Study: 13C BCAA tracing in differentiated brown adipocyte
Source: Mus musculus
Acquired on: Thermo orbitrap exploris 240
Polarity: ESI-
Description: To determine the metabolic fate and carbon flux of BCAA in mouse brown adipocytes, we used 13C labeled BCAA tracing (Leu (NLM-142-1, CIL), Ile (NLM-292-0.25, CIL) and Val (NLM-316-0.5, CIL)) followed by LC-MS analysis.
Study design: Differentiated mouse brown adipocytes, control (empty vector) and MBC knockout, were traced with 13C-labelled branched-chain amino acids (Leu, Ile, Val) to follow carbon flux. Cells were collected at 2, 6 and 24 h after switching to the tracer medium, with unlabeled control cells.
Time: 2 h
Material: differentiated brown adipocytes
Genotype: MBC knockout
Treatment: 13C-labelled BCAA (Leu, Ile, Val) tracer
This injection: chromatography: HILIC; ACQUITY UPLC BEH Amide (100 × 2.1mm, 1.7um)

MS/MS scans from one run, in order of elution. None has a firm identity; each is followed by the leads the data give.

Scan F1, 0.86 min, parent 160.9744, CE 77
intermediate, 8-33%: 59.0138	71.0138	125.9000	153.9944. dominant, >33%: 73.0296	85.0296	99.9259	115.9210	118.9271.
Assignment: Losses from the precursor: C3H6 to 118.9271. No confident formula. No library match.

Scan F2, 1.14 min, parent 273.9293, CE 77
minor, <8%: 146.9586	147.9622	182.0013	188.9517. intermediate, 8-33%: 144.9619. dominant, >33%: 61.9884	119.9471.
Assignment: Likely inorganic or metal-containing ion. Confidence 0.80.

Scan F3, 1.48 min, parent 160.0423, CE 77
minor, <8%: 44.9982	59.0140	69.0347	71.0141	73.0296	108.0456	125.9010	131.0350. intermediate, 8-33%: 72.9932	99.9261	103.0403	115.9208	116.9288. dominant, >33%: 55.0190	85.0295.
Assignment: Small ions: 85.0295 C4H5O2-, 69.0347 C4H5O-, 59.0140 C2H3O2-, 55.0190 C3H3O-. No confident formula. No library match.
